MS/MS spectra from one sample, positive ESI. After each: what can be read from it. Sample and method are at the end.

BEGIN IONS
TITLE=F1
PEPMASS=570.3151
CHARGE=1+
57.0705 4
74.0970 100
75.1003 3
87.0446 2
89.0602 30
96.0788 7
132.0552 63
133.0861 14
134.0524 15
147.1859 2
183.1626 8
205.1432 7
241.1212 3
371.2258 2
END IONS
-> By mass alone: 133.0861 C6H13O3+, 89.0602 C4H9O2+, 74.0970 C4H12N+. tR 658 s.

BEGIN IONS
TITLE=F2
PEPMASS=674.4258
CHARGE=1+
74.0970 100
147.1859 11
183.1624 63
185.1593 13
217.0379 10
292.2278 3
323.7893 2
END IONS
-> By mass alone: 74.0970 C4H12N+. Candidate ion formulas, none certain: C38H60NO9+ 0.62. Top candidate: [M+H]+ of C38H59NO9. tR 659 s.

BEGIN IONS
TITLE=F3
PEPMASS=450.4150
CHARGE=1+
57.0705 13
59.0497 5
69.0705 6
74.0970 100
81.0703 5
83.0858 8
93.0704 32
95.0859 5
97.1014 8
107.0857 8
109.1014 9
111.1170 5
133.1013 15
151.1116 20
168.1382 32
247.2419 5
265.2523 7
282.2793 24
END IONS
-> By mass alone: 133.1013 C10H13+, 111.1170 C8H15+, 109.1014 C8H13+, 107.0857 C8H11+, 97.1014 C7H13+, 95.0859 C7H11+, 93.0704 C7H9+, 83.0858 C6H11+, 74.0970 C4H12N+, 69.0705 C5H9+, 57.0705 C4H9+. tR 659 s.

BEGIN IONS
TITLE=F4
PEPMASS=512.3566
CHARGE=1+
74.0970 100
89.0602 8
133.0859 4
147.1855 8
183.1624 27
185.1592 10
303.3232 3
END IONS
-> By mass alone: 89.0602 C4H9O2+, 74.0970 C4H12N+. Candidate ion formulas, none certain: C28H50NO7+ 0.23. tR 662 s.

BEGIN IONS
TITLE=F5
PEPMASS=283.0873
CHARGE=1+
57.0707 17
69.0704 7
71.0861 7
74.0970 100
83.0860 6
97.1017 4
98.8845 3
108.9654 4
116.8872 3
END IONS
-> By mass alone: 83.0860 C6H11+, 74.0970 C4H12N+, 71.0861 C5H11+, 69.0704 C5H9+. tR 664 s.

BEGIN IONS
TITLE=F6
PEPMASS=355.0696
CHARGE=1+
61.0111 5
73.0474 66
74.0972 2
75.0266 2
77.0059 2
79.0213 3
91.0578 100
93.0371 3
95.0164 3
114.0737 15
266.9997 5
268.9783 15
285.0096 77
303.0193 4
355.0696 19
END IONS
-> Reads as siloxane background ion. Confidence 0.95. tR 668 s.

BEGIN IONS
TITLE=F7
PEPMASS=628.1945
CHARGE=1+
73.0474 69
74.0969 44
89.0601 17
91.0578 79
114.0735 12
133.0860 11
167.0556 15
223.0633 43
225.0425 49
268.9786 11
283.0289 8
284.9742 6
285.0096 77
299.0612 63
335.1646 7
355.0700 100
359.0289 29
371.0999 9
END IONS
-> Reads as siloxane background ion. Confidence 0.95. tR 669 s.

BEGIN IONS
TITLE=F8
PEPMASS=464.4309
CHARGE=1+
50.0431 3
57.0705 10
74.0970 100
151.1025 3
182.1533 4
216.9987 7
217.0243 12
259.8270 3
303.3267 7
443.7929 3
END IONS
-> By mass alone: 74.0970 C4H12N+, 57.0705 C4H9+. tR 670 s.

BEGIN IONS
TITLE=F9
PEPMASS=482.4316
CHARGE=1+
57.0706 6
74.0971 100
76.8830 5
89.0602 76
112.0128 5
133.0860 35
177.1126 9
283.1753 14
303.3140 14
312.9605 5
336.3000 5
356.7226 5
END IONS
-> By mass alone: 133.0860 C6H13O3+, 89.0602 C4H9O2+, 74.0971 C4H12N+. tR 671 s.

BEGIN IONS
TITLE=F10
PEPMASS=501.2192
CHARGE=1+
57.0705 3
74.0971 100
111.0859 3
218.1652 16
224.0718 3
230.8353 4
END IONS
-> By mass alone: 74.0971 C4H12N+. Candidate ion formulas, none certain: C21H33N4O10+ 0.14. tR 673 s.

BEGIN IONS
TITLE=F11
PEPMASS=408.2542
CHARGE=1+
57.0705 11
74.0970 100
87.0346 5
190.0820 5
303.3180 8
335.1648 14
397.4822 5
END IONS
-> By mass alone: 74.0970 C4H12N+, 57.0705 C4H9+. Candidate ion formulas, none certain: C26H34NO3+ 0.31. tR 679 s.

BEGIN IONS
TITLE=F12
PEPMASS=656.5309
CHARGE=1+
57.0706 28 C4H9+
69.0705 3
71.0861 28 C5H11+
73.0654 8 C4H9O+
74.0971 19
83.0860 7 C6H11+
85.1016 23 C6H13+
87.0445 8 C4H7O2+
89.0602 100
97.1013 3
99.1174 2
114.1026 2
117.0913 4 C6H13O2+
130.0858 2
133.0861 34
177.1121 6
270.1542 3
303.3177 2
END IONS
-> [M+NH4]+ of C34H70O10; probably CCCCCCCCCCCCCCCCOCCOCCOCCOCCOCCOCCOCCOCCOCCO or a near isomer. Class: Organooxygen compounds. Confidence 0.71. tR 679 s.
Possible structures for C34H70O10 [M+NH4]+ (probability): CCCCCCCCCCCCCCCCOCCOCCOCCOCCOCCOCCOCCOCCOCCO: 0.71; other: 0.29

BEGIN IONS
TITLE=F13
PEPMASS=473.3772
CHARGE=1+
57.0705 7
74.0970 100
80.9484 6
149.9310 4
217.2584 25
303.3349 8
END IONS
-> By mass alone: 74.0970 C4H12N+. Candidate ion formulas, none certain: C26H53N2O3S+ 0.12. tR 680 s.

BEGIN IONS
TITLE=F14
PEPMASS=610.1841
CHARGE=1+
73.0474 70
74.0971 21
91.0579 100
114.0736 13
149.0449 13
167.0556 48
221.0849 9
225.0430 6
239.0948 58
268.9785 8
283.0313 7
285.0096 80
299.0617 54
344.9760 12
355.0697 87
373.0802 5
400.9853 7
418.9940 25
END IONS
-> Reads as siloxane background ion. Confidence 0.95. tR 682 s.

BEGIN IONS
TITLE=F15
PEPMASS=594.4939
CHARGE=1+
55.0549 9 C4H7+
57.0705 13 C4H9+
67.0548 6 C5H7+
69.0705 24 C5H9+
71.0861 10 C5H11+
73.0653 5 C4H9O+
74.0970 10
81.0705 10 C6H9+
83.0861 23 C6H11+
85.1017 5 C6H13+
89.0602 100
95.0861 9 C7H11+
97.1016 22 C7H13+
109.1013 5 C8H13+
111.1170 9 C8H15+
133.0860 42
177.1121 12
217.8935 6
END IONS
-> [M+NH4]+ of C32H64O8; a weak lead is CCCCCCCCC=CCCCCCCCCOCCOCCOCCOCCOCCOCCOCCO or something close to it. Confidence 0.61. tR 683 s.
Possible structures for C32H64O8 [M+NH4]+ (probability): CCCCCCCCC=CCCCCCCCCOCCOCCOCCOCCOCCOCCOCCO: 0.61; other: 0.39

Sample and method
Source given for the study: environmental samples
Instrument: Q Exactive HF
Preparation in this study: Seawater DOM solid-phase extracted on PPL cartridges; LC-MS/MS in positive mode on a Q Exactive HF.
Sample: extract: PPL solid-phase extraction; material: seawater dissolved organic matter; setting: ocean cast 67; method: LC-MS/MS positive mode, Q Exactive HF
Data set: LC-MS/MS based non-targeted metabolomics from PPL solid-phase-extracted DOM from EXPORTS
